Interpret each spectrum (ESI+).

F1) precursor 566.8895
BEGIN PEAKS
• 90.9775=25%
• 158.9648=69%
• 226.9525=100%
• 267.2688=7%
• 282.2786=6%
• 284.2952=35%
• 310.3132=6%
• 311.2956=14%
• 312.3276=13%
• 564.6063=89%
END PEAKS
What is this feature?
Likely inorganic or metal-containing ion. Confidence 0.80. RT = 10.6 min

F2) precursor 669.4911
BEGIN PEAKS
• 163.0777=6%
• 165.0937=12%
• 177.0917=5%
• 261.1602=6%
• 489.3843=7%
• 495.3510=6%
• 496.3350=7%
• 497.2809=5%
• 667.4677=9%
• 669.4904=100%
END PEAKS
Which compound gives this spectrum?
Tentative composition C36H70NaO9+. Another ion of the same compound would help confirm this. RT = 6.0 min

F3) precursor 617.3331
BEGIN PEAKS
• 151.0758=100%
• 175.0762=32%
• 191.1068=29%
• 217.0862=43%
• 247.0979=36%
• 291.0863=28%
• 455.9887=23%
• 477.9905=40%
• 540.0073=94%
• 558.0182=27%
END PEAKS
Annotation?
Tentative composition C34H49O10+. This scan alone may not settle the call. Confidence 0.73. RT = 6.4 min.
Peak assignments: 151.0758 C9H11O2+; 175.0762 C11H11O2+; 191.1068 C12H15O2+; 217.0862 C13H13O3+; 247.0979 C14H15O4+; 291.0863 C15H15O6+

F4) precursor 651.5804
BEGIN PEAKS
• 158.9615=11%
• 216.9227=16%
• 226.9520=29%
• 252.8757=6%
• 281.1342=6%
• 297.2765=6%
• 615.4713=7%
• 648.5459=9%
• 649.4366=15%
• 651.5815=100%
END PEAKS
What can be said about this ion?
Likely inorganic or metal-containing ion. This scan alone may not settle the call. Confidence 0.78. RT = 10.7 min

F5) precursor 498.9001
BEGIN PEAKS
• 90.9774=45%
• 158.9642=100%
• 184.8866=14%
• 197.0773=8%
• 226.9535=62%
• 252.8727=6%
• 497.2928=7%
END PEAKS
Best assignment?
Reads as salt cluster ion (C7H3O10F6Na6+). Confidence 0.96. RT = 10.2 min

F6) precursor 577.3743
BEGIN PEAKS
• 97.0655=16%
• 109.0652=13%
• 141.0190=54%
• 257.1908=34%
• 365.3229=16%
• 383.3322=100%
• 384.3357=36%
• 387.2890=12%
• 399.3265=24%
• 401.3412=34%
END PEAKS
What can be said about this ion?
C33H53O8+; most likely C33H52O8 as [M+H]+. No structure assigned. Class: Steroids and steroid derivatives. Confidence 0.84. RT = 6.3 min.
Peak assignments: 97.0655 C6H9O+; 109.0652 C7H9O+; 141.0190 C6H5O4+; 257.1908 C18H25O+; 365.3229 C27H41+; 383.3322 C27H43O+; 399.3265 C27H43O2+; 401.3412 C27H45O2+

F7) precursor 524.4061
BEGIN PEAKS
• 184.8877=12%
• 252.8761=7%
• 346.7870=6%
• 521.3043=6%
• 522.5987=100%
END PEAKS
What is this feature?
Tentative composition C27H59NO6P+. This scan alone may not settle the call. Much of the strong signal is not assigned to this ion. RT = 8.7 min

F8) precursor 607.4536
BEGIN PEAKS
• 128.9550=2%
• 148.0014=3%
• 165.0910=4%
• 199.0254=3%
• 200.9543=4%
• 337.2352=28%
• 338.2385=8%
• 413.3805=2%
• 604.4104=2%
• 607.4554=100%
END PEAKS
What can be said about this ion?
Tentative composition C34H64NaO7+. RT = 7.3 min.
Peak assignments: 165.0910 C10H13O2+; 337.2352 C18H34NaO4+; 607.4554 precursor

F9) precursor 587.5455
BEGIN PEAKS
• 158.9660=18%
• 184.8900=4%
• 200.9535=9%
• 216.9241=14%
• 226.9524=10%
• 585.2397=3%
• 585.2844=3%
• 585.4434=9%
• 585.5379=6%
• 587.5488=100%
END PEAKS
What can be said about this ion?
Likely inorganic or metal-containing ion. Confidence 0.80. RT = 10.6 min

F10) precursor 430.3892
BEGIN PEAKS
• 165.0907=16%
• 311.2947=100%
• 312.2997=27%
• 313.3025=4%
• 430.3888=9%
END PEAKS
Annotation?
Tentatively bis(2-hydroxyethyl)-methyl-(2-octadecanoyloxyethyl)azanium, CCCCCCCCCCCCCCCCCC(=O)OCC[N+](C)(CCO)CCO or a related isomer (C25H52NO4, [M]+). This scan alone may not settle the call. Confidence 0.56. RT = 7.2 min.
Ranked candidates: bis(2-hydroxyethyl)-methyl-(2-octadecanoyloxyethyl)azanium, CCCCCCCCCCCCCCCCCC(=O)OCC[N+](C)(CCO)CCO as [M]+, p=0.56; 2-(2-prop-2-enoxyethoxy)ethyl octadecanoate, C=CCOCCOCCOC(=O)CCCCCCCCCCCCCCCCC as [M+NH4]+, p=0.03; 2-[2-[2-(methylamino)ethoxy]ethoxy]ethyl octadecanoate, CCCCCCCCCCCCCCCCCC(=O)OCCOCCOCCNC as [M+H]+, p=0.03; other, p=0.38
Peak assignments: 311.2947 C20H39O2+; 430.3888 precursor

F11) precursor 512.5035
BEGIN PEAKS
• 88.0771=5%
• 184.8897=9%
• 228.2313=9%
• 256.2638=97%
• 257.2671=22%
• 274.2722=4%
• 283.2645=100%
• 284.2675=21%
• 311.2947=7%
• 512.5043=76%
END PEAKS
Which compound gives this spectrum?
Ion formula C32H66NO3+; adduct and structure open. This scan alone may not settle the call. Confidence 0.93. RT = 8.9 min.
Peak assignments: 88.0771 C4H10NO+; 256.2638 C16H34NO+; 283.2645 C18H35O2+; 311.2947 C20H39O2+; 512.5043 precursor

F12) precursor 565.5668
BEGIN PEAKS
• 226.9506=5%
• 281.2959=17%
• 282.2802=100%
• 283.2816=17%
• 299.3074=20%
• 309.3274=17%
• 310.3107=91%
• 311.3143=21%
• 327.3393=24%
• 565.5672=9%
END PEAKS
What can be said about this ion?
[M+H]+ of C36H72N2O2; probably N-[2-(hexadecanoylamino)ethyl]octadecanamide, CCCCCCCCCCCCCCCCCC(=O)NCCNC(=O)CCCCCCCCCCCCCCC or a near isomer. Class: Fatty Acyls. Confidence 0.73. RT = 9.5 min.
Ranked candidates for C36H72N2O2 [M+H]+: N-[2-(hexadecanoylamino)ethyl]octadecanamide, CCCCCCCCCCCCCCCCCC(=O)NCCNC(=O)CCCCCCCCCCCCCCC, p=0.73; other, p=0.27
Peak assignments: 281.2959 C18H37N2+; 282.2802 C18H36NO+; 299.3074 C18H39N2O+; 309.3274 C20H41N2+; 310.3107 C20H40NO+; 327.3393 C20H43N2O+; 565.5672 precursor

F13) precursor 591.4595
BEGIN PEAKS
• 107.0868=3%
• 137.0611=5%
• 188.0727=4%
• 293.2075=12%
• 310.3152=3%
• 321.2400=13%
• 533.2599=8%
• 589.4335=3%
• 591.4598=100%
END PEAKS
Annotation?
Tentative composition C34H64NaO6+. This scan alone may not settle the call. RT = 8.1 min

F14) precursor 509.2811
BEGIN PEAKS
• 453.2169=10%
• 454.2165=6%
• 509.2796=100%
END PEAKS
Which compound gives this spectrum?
[M+Na]+ of C29H43O4P; best candidate, uncertain: CC(C)(C)c1cc2c(c(C(C)(C)C)c1)OP(=O)(O)Oc1c(cc(C(C)(C)C)cc1C(C)(C)C)C2. Another ion of the same compound would help confirm this. Confidence 0.53. RT = 7.5 min.
Peak assignments: 453.2169 C25H35NaO4P+ (C4H8 lost); 509.2796 precursor

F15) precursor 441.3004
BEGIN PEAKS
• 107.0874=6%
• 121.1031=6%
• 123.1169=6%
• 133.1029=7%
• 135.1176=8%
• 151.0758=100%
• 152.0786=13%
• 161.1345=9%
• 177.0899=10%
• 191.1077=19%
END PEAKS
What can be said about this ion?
Ion formula C28H41O4+; adduct and structure open. This scan alone may not settle the call. Confidence 0.97. RT = 6.4 min.
Ranked candidates for C28H40O4 [M+H]+: 13'-carboxy-gamma-tocotrienol, CC(=CCCC(C)=CCCC1(C)CCc2cc(O)c(C)c(C)c2O1)CCC=C(C)C(=O)O, p=0.09; COc1cc(C)c(O)c(CC=C(C)CC2=C(CC(C)(C)O)C(=O)C3(C)CCCC3(C)C2)c1, p=0.04; other, p=0.87
Peak assignments: 123.1169 C9H15+; 135.1176 C10H15+; 151.0758 C9H11O2+; 191.1077 C12H15O2+

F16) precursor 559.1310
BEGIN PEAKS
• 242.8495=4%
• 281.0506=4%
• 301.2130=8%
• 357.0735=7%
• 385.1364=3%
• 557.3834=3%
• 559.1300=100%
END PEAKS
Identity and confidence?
Likely siloxane background ion. This scan alone may not settle the call. Confidence 0.90. RT = 8.2 min

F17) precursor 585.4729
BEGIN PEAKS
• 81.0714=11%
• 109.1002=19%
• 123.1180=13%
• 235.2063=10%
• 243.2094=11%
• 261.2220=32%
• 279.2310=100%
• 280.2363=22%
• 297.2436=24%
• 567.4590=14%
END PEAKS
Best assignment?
Ion formula C34H65O7+; adduct and structure open. Another ion of the same compound would help confirm this. RT = 7.3 min

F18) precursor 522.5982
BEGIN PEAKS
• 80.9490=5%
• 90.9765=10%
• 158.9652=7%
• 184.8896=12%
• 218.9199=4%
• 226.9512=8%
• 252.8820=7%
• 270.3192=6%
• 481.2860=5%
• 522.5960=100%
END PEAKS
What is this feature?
Likely inorganic or metal-containing ion. Confidence 0.80. RT = 10.2 min

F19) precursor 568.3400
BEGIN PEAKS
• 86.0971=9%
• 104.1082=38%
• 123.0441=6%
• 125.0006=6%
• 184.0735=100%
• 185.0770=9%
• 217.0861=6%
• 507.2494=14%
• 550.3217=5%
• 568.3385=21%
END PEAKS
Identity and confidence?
Probably LPC 22:6, C30H50NO7P, as [M+H]+. Confidence 0.81. RT = 6.3 min.
Peak assignments: 86.0971 C5H12N+; 104.1082 C5H14NO+; 123.0441 C7H7O2+; 125.0006 C2H6O4P+; 184.0735 C5H15NO4P+; 217.0861 C13H13O3+; 568.3385 precursor

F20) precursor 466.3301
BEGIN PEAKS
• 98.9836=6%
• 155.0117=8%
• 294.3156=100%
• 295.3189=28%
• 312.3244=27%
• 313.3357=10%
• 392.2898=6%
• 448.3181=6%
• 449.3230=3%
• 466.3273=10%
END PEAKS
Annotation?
C23H49NO6P+; most likely C23H48NO6P as [M+H]+. No structure assigned. Class: Glycerophospholipids. This scan alone may not settle the call. Confidence 0.91. RT = 7.2 min.
Peak assignments: 155.0117 C3H8O5P+; 294.3156 C20H40N+; 466.3273 precursor

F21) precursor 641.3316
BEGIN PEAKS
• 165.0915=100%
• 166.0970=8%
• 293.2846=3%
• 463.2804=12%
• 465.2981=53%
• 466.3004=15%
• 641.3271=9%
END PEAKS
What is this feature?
Tentative composition C34H50NaO10+. Confidence 0.88. RT = 6.4 min.
Peak assignments: 165.0915 C10H13O2+; 465.2981 C28H42NaO4+; 641.3271 precursor

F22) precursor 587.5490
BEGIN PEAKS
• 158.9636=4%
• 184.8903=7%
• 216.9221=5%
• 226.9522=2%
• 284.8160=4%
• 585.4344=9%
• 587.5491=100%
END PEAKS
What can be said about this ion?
Likely inorganic or metal-containing ion. Confidence 0.65. RT = 9.4 min

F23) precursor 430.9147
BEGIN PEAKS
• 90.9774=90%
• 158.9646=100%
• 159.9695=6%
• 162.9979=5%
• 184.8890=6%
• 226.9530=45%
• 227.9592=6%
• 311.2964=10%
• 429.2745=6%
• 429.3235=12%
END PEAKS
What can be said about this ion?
Reads as salt cluster ion (C6H6O12Na7+). Confidence 0.84. RT = 10.6 min

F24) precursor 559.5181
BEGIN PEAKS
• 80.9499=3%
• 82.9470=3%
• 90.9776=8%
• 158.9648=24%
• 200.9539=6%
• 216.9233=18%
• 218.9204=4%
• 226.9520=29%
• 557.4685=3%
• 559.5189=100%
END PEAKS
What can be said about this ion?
Likely inorganic or metal-containing ion. Confidence 0.80. RT = 10.5 min

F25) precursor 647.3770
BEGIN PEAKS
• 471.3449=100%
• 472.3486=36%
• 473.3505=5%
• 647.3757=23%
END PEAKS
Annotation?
C34H56NaO10+; most likely C34H56O10 as [M+Na]+. No structure assigned. Confidence 0.87. RT = 6.3 min.
Peak assignments: 471.3449 C28H48NaO4+; 647.3757 precursor

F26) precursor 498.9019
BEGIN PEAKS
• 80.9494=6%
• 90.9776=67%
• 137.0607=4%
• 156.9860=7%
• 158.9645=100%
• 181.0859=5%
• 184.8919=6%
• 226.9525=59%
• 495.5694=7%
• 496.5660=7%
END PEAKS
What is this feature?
Reads as salt cluster ion (C7H3O10F6Na6+). Confidence 0.96. RT = 10.7 min

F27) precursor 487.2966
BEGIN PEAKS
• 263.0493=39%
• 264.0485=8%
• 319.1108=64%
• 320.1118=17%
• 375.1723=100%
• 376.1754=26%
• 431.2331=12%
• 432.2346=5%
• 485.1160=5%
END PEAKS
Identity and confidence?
[M+H]+ of C29H43O4P; best candidate, uncertain: CC(C)(C)c1cc2c(c(C(C)(C)C)c1)OP(=O)(O)Oc1c(cc(C(C)(C)C)cc1C(C)(C)C)C2. Class: Organic phosphoric acids and derivatives. Confidence 0.58. RT = 7.5 min.
Ranked candidates for C29H43O4P [M+H]+: CC(C)(C)c1cc2c(c(C(C)(C)C)c1)OP(=O)(O)Oc1c(cc(C(C)(C)C)cc1C(C)(C)C)C2, p=0.58; other, p=0.42
Peak assignments: 319.1108 C17H20O4P+; 375.1723 C21H28O4P+

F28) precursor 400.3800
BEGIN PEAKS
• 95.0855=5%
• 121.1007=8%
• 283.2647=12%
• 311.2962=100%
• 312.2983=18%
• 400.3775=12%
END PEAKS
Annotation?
Tentative composition C24H50NO3+. Confidence 0.86. RT = 7.4 min.
Ranked candidates for C24H50NO3 [M]+: 2-hydroxyethyl-dimethyl-(2-octadecanoyloxyethyl)azanium, CCCCCCCCCCCCCCCCCC(=O)OCC[N+](C)(C)CCO, p=0.45; other, p=0.55
Peak assignments: 95.0855 C7H11+; 283.2647 C18H35O2+; 311.2962 C20H39O2+ (C4H11NO lost); 400.3775 precursor

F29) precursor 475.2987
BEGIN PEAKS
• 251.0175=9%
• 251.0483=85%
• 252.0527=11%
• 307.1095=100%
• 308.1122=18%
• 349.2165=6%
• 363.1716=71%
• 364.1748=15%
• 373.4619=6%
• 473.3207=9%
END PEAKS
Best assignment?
[M+H]+ of C28H43O4P; best candidate, uncertain: bis(2,4-ditert-butylphenyl) hydrogen phosphate, CC(C)(C)c1ccc(OP(=O)(O)Oc2ccc(C(C)(C)C)cc2C(C)(C)C)c(C(C)(C)C)c1. Class: Organic phosphoric acids and derivatives. This scan alone may not settle the call. Confidence 0.54. RT = 7.8 min.
Ranked candidates for C28H43O4P [M+H]+: bis(2,4-ditert-butylphenyl) hydrogen phosphate, CC(C)(C)c1ccc(OP(=O)(O)Oc2ccc(C(C)(C)C)cc2C(C)(C)C)c(C(C)(C)C)c1, p=0.54; other, p=0.46
Peak assignments: 251.0483 C12H12O4P+; 307.1095 C16H20O4P+

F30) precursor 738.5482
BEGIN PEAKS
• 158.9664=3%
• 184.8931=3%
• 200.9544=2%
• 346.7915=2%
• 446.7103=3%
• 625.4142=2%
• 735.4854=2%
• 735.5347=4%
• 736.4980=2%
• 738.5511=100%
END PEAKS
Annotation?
Tentative composition C40H77NNaO9+. This scan alone may not settle the call. RT = 9.5 min

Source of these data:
Organism or sample type: Mus musculus
MS platform: maXis
Treatment: Salmonella infection
Material: feces
Method: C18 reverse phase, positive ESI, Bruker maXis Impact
Time: day 0
Extract: 50% methanol
Sex: female
Health: healthy
Title: SEED - Mouse Fecal Samples
